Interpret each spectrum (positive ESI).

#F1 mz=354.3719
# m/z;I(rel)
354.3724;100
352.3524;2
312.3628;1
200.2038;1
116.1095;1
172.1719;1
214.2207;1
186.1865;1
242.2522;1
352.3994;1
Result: Best ion formula, uncertain: C23H48NO+. This scan alone may not settle the call. RT 9.3 min.

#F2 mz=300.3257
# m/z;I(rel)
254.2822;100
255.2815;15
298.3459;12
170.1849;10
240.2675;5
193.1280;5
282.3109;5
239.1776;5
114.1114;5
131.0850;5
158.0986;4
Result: Best ion formula, uncertain: C19H42NO+. May be an in-source fragment. RT 9.4 min.

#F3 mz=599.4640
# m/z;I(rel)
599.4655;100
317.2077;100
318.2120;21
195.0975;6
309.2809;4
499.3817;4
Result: C36H64NaO5+; most likely C36H64O5 as [M+Na]+. No structure assigned. RT 9.4 min.

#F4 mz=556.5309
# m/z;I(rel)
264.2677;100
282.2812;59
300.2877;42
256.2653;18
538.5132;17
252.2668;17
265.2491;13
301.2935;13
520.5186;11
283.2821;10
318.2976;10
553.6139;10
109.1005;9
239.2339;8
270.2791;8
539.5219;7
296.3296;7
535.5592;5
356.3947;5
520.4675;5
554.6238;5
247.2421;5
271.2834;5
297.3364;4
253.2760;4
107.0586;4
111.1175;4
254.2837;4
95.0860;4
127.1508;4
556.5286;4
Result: Likely the lipid Cer 34:0;O3 (C34H69NO4, [M+H]+). This scan alone may not settle the call. RT 9.5 min.

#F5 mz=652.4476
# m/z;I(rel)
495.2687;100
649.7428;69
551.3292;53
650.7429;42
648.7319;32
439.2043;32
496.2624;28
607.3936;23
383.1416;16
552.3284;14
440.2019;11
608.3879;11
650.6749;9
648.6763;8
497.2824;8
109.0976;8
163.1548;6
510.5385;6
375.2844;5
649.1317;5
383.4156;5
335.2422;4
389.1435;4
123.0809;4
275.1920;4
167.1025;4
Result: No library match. No confident formula. Losses from the precursor: C2H7N to 607.3936. Small ions: 163.1548 C6H19N4O+. RT 9.6 min.

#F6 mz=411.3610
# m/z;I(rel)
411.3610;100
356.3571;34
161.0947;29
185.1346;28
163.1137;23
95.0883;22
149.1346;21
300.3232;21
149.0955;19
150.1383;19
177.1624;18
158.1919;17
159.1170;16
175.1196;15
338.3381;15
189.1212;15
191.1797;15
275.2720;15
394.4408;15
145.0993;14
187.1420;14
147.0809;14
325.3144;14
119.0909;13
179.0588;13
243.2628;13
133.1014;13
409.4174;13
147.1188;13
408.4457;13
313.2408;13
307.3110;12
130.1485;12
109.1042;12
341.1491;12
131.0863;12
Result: Ion formula C29H47O+; adduct and structure open. This scan alone may not settle the call. RT 9.6 min.

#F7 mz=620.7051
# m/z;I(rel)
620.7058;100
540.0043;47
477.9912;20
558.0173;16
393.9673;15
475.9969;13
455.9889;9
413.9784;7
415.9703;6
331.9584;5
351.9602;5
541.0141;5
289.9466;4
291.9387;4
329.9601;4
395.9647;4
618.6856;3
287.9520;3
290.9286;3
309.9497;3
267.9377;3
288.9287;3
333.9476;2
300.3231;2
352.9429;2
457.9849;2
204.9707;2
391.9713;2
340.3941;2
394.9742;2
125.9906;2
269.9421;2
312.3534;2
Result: Likely inorganic or metal-containing ion. RT 9.6 min.

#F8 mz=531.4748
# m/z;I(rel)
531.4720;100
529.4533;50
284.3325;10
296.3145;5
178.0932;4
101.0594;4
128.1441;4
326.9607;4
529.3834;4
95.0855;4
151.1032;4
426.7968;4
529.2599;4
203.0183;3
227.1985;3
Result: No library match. No confident formula. Small ions: 128.1441 C8H18N+, 95.0855 C7H11+. RT 9.7 min.

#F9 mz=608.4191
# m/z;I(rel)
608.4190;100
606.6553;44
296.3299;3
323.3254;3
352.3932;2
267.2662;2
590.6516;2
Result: Best ion formula, uncertain: C36H60NNaO3P+. This ion alone may not settle the call. RT 9.7 min.

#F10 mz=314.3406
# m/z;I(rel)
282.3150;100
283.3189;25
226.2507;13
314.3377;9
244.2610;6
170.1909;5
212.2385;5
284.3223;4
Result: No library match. Candidate ion formulas, none certain: C20H44NO+ (score 0.39, explains 47%). Losses from the precursor: CH4O to 282.3150. Small ions: 170.1909 C11H24N+. RT 9.8 min.

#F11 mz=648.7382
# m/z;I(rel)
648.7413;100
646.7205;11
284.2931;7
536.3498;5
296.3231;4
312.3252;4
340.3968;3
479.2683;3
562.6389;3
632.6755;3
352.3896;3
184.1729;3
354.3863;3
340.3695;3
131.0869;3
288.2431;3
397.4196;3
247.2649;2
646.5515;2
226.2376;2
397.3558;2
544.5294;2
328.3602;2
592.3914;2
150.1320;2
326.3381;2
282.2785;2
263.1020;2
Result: Best ion formula, uncertain: C45H94N+. RT 9.8 min.

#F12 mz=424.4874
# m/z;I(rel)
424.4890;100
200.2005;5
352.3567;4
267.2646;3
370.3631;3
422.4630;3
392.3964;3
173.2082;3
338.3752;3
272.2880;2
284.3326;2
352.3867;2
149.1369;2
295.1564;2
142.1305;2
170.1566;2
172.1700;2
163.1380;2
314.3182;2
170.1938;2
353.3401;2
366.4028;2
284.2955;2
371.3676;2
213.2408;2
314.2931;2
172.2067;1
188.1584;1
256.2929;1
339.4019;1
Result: Assigned ions: 284.3326 C19H42N+, 172.2067 C11H26N+. Best ion formula, uncertain: C29H62N+. RT 9.9 min.

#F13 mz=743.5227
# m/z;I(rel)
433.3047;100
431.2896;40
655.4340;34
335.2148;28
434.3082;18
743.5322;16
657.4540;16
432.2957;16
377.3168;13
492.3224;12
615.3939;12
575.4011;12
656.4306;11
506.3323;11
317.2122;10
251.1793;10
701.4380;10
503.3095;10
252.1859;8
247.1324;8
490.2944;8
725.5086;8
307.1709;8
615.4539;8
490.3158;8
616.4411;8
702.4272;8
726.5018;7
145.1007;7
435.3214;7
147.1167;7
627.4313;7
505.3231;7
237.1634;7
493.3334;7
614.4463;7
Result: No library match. No confident formula. Small ions: 147.1167 C11H15+, 145.1007 C11H13+. RT 9.9 min.

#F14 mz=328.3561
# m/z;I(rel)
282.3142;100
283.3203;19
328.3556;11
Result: Ion formula C21H46NO+; adduct and structure open. This scan alone may not settle the call. RT 10.0 min.

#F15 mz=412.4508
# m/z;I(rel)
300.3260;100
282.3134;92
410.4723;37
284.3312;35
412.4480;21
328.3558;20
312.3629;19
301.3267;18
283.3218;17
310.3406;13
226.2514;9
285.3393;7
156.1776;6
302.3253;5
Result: Ion formula C27H58NO+; adduct and structure open. This scan alone may not settle the call. RT 10.0 min.

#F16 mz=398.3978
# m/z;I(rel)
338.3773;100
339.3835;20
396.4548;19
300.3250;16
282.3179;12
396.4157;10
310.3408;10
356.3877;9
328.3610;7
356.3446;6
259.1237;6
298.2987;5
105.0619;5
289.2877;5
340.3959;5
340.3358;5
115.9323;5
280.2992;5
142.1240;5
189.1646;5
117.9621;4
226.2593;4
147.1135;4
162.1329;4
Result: Best ion formula, uncertain: C25H52NO2+. This scan alone may not settle the call. RT 10.1 min.

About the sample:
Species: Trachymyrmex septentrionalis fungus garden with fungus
Instrument: maXis
Strain: JKS1884
Extract: dichloromethane-methanol 2:1
Material: fungus garden
Method: C18 reverse phase, ESI positive, maXis Q-TOF
Dataset: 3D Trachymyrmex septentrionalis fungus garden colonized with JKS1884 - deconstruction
